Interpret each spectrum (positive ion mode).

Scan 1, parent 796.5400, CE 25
- >20%: 87.044 [C4H7O2+],89.060 [C4H9O2+],133.086 [C6H13O3+],177.112 [C8H17O4+],277.216 [C18H29O2+],523.469,796.535 [C40H78NO14+ precursor]
- 5-20%: 104.107,147.080 [C10H11O+],152.897,175.095,209.119 [C15H15N+•],233.190 [C16H25O+],468.940,495.440 [C31H59O4+],579.527,779.511
Annotation?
Ion C40H78NO14+, likely [M+NH4]+ of C40H74O14; structure open. (p = 0.85). It comes off at 1.3 min.
Structure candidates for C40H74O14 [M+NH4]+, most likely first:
- 0.49 Triton X-100.13, CC(C)(C)CC(C)(C)c1ccc(OCCOCCOCCOCCOCCOCCOCCOCCOCCOCCOCCOCCOCCO)cc1
- 0.22 CCCCCCCCc1ccc(OCCOCCOCCOCCOCCOCCOCCOCCOCCOCCOCCOCCOCCO)cc1
- 0.29 something else

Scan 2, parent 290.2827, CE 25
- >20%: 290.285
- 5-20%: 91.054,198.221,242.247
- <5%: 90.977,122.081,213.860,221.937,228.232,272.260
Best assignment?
Small ions: 91.054 C7H7+. The spectrum may be mixed. It comes off at 1.3 min.

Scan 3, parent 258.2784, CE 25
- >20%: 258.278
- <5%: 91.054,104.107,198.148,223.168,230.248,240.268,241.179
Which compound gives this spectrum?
Composition C16H36NO+; not identified further. It comes off at 1.4 min.

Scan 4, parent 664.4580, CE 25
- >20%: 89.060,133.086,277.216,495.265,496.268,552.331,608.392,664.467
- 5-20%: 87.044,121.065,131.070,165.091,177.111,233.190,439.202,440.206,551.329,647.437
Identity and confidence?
Small ions: 133.086 C6H13O3+, 131.070 C6H11O3+, 121.065 C8H9O+, 89.060 C4H9O2+, 87.044 C4H7O2+. It comes off at 1.4 min.

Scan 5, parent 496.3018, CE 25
- >20%: 184.073 [C5H15NO4P+]
- 5-20%: 185.077,186.077
- <5%: 91.055
Annotation?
Probably PC 15:0, C23H46NO8P, as [M+H]+. This scan alone may not settle the call. (p = 0.78). It comes off at 1.4 min.

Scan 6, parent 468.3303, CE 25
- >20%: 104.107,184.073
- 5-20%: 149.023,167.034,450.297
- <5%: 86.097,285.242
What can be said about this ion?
Small ions: 149.023 C8H5O3+, 104.107 C5H14NO+. The spectrum may be mixed. It comes off at 1.4 min.

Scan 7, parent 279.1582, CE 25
- >20%: 149.023 [C8H5O3+ (C8H18O lost)]
Identity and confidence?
[M+H]+ of C16H22O4; a weak lead is Dibutyl phthalate, CCCCOC(=O)c1ccccc1C(=O)OCCCC or something close to it. Class: Benzene and substituted derivatives. (p = 0.52). It comes off at 1.4 min.
Structure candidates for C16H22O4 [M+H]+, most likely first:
- 0.52 Dibutyl phthalate, CCCCOC(=O)c1ccccc1C(=O)OCCCC
- 0.07 Diisobutyl phthalate, CC(C)COC(=O)c1ccccc1C(=O)OCC(C)C
- 0.05 MEHP, CCCCC(CC)COC(=O)c1ccccc1C(=O)O
- 0.36 something else

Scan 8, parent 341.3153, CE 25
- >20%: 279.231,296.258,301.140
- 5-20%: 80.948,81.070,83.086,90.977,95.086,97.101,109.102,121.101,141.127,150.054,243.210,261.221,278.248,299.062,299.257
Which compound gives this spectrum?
Ion formula probably C20H41N2O2+. This spectrum alone may not be enough to confirm it. Some main peaks are unassigned, so the spectrum may be mixed. It comes off at 1.4 min.

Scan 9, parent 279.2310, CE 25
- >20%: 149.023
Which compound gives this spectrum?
Composition C18H31O2+; not identified further. This scan alone may not settle the call. Some main peaks are unassigned, so the spectrum may be mixed. The spectrum may be mixed. It comes off at 1.4 min.

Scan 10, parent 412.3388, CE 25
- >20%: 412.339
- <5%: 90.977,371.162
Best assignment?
Ion formula probably C22H47NNaO4+. This ion alone may not settle the call. It comes off at 1.4 min.

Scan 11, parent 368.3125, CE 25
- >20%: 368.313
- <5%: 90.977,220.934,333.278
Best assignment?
Composition C20H43NNaO3+; not identified further. This ion alone may not settle the call. It comes off at 1.4 min.

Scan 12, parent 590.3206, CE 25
- >20%: 104.107 [C5H14NO+],531.247 [C27H41NaO7P+ (C3H9N lost)],590.321 [C30H50NNaO7P+ precursor]
- 5-20%: 86.097 [C5H12N+],146.981 [C2H5NaO4P+],407.255
- <5%: 385.273 [C25H37O3+]
Best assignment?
A weak lead: LPC 22:6, C30H50NO7P, [M+Na]+. (p = 0.63). It comes off at 1.4 min.

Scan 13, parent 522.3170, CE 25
- >20%: 184.073 [C5H15NO4P+]
- <5%: 522.321 [C25H49NO8P+ precursor]
What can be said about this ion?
Ion formula probably C25H49NO8P+. Class: Glycerophospholipids. (p = 0.80). It comes off at 1.4 min.

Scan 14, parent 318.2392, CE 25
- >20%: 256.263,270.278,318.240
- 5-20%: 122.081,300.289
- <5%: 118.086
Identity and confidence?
Composition C18H33NNaO2+; not identified further. This ion alone may not settle the call. The spectrum may be mixed. It comes off at 1.4 min.

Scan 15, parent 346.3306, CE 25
- >20%: 346.331 [C20H44NO3+ precursor]
- 5-20%: 284.294 [C18H38NO+ (C2H6O2 lost)]
- <5%: 328.322 [C20H42NO2+ (H2O lost)]
What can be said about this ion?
[M+H]+ of C20H43NO3; a weak lead is 2-[2-(2-hydroxyethoxy)ethyl-tetradecylamino]ethanol, CCCCCCCCCCCCCCN(CCO)CCOCCO or something close to it. Class: Organonitrogen compounds. (p = 0.65). It comes off at 1.4 min.
Structure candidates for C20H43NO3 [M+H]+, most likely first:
- 0.65 2-[2-(2-hydroxyethoxy)ethyl-tetradecylamino]ethanol, CCCCCCCCCCCCCCN(CCO)CCOCCO
- 0.35 something else

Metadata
Organism or sample type: Homo sapiens
Instrument: ABI Sciex 6600 TripleTOF
Strain: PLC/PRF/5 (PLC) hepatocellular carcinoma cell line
Material: Cultured cells
Genotype: wild type
This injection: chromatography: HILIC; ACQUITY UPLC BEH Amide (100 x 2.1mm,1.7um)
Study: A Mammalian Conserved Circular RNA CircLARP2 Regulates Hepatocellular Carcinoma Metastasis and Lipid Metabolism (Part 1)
